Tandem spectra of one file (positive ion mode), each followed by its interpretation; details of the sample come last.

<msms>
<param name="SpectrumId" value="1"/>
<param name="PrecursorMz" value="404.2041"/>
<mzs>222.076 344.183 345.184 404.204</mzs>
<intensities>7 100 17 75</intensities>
<ion>"C11H12NO4+" "C18H27NNaO4+" "" "C20H31NNaO6+ (precursor)"</ion>
</msms>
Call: Tentative composition C20H31NNaO6+. Estimated probability 0.75. Retention time: 4.4 min.

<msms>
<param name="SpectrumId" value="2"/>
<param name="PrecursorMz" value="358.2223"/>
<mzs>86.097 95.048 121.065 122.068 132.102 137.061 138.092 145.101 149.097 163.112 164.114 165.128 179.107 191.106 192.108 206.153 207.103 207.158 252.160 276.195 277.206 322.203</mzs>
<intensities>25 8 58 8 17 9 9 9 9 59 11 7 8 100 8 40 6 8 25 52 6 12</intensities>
<ion>"C5H12N+" "" "C8H9O+" "" "C6H14NO2+" "C8H9O2+" "C8H12NO+" "C11H13+" "" "C11H15O+" "" "C11H17O+" "C11H15O2+" "C12H15O2+" "" "" "" "" "C14H22NO3+" "" "" "C18H28NO4+"</ion>
</msms>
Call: Ion C18H32NO6+, likely [M+H]+ of C18H31NO6; structure open. Estimated probability 0.80. Retention time: 4.7 min.

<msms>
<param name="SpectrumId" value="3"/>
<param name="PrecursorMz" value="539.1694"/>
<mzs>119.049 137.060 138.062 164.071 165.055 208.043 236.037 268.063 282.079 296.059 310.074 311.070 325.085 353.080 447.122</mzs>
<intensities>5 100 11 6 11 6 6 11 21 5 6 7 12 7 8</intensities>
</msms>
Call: Ranked ion formulas (unconfirmed): C18H32N2NaO15+, score 0.47; C24H31N2O10S+, score 0.22. Retention time: 4.7 min.

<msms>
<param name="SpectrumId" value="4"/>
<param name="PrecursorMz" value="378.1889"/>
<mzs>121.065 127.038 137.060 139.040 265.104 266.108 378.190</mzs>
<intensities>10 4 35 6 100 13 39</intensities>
<ion>"C8H9O+" "" "C8H9O2+" "C7H7O3+" "C12H18NaO5+" "" "C18H29NNaO6+ (precursor)"</ion>
</msms>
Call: Tentative composition C18H29NNaO6+. Estimated probability 0.50. Retention time: 4.8 min.

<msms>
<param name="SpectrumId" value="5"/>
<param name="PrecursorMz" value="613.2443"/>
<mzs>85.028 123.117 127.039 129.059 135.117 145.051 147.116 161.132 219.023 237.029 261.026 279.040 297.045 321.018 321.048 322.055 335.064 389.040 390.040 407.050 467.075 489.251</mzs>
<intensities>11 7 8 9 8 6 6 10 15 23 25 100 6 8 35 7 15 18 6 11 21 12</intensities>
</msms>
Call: Low-mass fragments fit 135.117 C10H15+, 123.117 C9H15+, 85.028 C4H5O2+. Retention time: 4.8 min.

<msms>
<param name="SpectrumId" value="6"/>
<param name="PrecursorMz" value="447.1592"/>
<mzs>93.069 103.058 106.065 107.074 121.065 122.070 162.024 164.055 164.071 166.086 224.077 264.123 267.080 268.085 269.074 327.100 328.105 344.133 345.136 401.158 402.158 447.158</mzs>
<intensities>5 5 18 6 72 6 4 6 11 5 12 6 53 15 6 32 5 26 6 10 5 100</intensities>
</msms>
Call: Low-mass fragments fit 121.065 C8H9O+, 106.065 C7H8N+. Retention time: 4.9 min.

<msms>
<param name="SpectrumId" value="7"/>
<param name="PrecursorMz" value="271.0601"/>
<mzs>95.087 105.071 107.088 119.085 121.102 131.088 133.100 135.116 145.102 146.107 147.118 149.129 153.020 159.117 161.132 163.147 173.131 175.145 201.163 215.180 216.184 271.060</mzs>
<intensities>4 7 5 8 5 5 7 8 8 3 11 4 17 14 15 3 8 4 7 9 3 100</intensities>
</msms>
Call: Tentative composition C15H11O5+. This spectrum alone may not be enough to confirm it. Retention time: 4.9 min.

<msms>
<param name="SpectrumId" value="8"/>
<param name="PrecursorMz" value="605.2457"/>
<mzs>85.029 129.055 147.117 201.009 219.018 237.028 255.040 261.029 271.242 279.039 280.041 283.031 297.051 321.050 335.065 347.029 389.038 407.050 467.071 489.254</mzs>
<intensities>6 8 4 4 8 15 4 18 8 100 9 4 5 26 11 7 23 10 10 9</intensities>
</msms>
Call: Low-mass fragments fit 129.055 C6H9O3+, 85.029 C4H5O2+. Retention time: 5.0 min.

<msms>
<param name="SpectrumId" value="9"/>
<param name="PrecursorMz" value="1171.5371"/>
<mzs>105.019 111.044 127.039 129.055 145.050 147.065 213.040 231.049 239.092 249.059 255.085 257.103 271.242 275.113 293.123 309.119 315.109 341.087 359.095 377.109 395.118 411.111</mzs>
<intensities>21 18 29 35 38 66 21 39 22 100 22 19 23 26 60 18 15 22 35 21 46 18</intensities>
<ion>"C3H5O4+" "C6H7O2+" "C6H7O3+" "C6H9O3+" "C6H9O4+" "C6H11O4+" "C9H9O6+" "" "C12H15O5+" "" "C12H15O6+" "C12H17O6+" "C20H31+" "C12H19O7+" "C12H21O8+" "C12H21O9+" "C14H19O8+" "C15H17O9+" "" "C15H21O11+" "C15H23O12+" ""</ion>
</msms>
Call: The ion is C53H87O28+. Class: Prenol lipids. Estimated probability 0.91. Retention time: 5.1 min.

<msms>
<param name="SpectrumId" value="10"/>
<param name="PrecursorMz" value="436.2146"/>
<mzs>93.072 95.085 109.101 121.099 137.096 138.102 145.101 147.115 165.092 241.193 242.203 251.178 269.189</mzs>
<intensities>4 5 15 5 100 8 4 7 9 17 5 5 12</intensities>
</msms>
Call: Low-mass fragments fit 165.092 C10H13O2+, 138.102 C7H12N3+, 109.101 C8H13+. Retention time: 5.2 min.

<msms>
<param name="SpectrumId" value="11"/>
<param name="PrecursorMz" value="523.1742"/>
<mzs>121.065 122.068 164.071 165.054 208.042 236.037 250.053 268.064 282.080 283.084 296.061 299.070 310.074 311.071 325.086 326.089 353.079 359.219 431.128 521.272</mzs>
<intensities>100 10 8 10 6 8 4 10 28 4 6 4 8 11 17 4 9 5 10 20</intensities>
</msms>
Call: Ranked ion formulas (unconfirmed): C24H31N2O9S+, score 0.25. Low-mass fragments fit 121.065 C8H9O+. Retention time: 5.3 min.

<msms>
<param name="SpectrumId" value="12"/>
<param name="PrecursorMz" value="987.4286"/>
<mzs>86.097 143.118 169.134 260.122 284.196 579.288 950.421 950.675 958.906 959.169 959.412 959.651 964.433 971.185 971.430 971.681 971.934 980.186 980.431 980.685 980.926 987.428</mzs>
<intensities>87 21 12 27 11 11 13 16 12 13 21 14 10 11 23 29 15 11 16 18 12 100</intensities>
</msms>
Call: Low-mass fragments fit 169.134 C9H17N2O+, 86.097 C5H12N+. Retention time: 5.3 min.

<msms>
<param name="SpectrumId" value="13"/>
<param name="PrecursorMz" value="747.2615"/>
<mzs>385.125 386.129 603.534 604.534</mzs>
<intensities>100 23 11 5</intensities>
<ion>"C19H22NaO7+" "" "" ""</ion>
</msms>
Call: Tentative composition C38H44NaO14+. Estimated probability 0.71. Retention time: 5.5 min.

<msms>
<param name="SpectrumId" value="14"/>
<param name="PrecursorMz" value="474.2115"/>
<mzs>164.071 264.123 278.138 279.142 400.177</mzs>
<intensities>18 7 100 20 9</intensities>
<ion>"C9H10NO2+" "C14H18NO4+" "C15H20NO4+" "" "C22H26NO6+"</ion>
</msms>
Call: Tentative composition C25H32NO8+. Estimated probability 0.82. Retention time: 5.8 min.

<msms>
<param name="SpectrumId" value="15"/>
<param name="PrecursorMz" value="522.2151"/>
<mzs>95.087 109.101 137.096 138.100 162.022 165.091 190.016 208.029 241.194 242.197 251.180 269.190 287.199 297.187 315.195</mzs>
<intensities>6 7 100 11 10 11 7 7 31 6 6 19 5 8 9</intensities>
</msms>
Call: Low-mass fragments fit 137.096 C9H13O+, 109.101 C8H13+. Retention time: 5.8 min.

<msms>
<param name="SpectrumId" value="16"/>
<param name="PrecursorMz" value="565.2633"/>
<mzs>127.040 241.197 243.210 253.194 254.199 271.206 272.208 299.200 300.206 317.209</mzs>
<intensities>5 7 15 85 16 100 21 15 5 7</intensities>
<ion>"C6H7O3+" "" "" "C19H25+" "" "C19H27O+" "" "C20H27O2+" "" ""</ion>
</msms>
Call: Tentative composition C29H41O11+. Another ion of the same compound would help confirm this. Estimated probability 0.90. Retention time: 6.0 min.

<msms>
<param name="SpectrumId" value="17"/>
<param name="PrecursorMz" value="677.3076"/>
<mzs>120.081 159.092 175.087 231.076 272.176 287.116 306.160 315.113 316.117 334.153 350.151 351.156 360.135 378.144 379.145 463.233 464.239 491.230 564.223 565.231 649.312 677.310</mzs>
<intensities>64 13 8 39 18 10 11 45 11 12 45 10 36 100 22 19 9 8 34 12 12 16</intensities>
<ion>"C8H10N+" "C10H11N2+" "C10H11N2O+" "C12H11N2O3+" "C16H22N3O+" "" "C19H20N3O+" "C20H15N2O2+" "" "" "C20H20N3O3+" "" "C21H18N3O3+" "C21H20N3O4+" "" "C26H31N4O4+" "" "C27H31N4O5+" "C32H30N5O5+" "" "C37H41N6O5+" "C38H41N6O6+ (precursor)"</ion>
</msms>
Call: Ion C38H41N6O6+, likely [M+H]+ of C38H40N6O6; structure open. Estimated probability 0.76. Retention time: 6.0 min.

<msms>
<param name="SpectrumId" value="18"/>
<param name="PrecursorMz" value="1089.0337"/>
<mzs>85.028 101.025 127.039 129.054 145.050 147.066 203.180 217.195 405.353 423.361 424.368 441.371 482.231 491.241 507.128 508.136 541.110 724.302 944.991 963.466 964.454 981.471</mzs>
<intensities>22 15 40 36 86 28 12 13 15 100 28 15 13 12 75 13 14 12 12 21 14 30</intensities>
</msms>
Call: Low-mass fragments fit 127.039 C6H7O3+, 85.028 C4H5O2+. Retention time: 6.1 min.

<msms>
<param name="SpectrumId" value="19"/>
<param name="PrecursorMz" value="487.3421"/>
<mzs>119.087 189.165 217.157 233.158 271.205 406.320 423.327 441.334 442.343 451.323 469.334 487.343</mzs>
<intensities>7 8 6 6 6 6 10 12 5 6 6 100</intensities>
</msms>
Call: The ion is C30H47O5+. Retention time: 6.3 min.

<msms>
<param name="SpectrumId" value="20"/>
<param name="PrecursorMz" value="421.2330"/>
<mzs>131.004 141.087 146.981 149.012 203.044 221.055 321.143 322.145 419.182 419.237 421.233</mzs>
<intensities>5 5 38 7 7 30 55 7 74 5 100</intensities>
<ion>"" "" "C2H5NaO4P+" "" "C6H13NaO4P+" "C6H15NaO5P+" "C12H27NaO6P+" "" "" "" "C18H39NaO7P+ (precursor)"</ion>
</msms>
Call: Ion C18H39NaO7P+, likely [M+Na]+ of C18H39O7P; structure open. Class: Organic phosphoric acids and derivatives. Estimated probability 0.94. Retention time: 7.3 min.
Candidates for C18H39O7P [M+Na]+, with the chance of each: Tri(butoxyethyl)phosphate, CCCCOCCOP(=O)(OCCOCCCC)OCCOCCCC: 0.16 | other: 0.84

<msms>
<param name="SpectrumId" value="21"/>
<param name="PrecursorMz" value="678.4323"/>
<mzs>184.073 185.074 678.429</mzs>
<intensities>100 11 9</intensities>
<ion>"C5H15NO4P+" "" "C34H65NO10P+ (precursor)"</ion>
</msms>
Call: Tentative composition C34H65NO10P+. Estimated probability 0.54. Retention time: 7.4 min.

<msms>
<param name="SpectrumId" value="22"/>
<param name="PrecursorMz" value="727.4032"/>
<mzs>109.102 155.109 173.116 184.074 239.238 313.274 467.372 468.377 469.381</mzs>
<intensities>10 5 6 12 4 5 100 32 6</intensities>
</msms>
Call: Low-mass fragments fit 109.102 C8H13+. Retention time: 7.7 min.

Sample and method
Source given for the study: food metagenome
Acquired on: maXis
Preparation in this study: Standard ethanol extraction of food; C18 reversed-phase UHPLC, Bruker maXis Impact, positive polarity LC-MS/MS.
Material: food
Extract: ethanol
Method: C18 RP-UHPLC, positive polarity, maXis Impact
Food item: fava bean from veggie dish
Study: GFOP - Food - Plate9 complex
Accession: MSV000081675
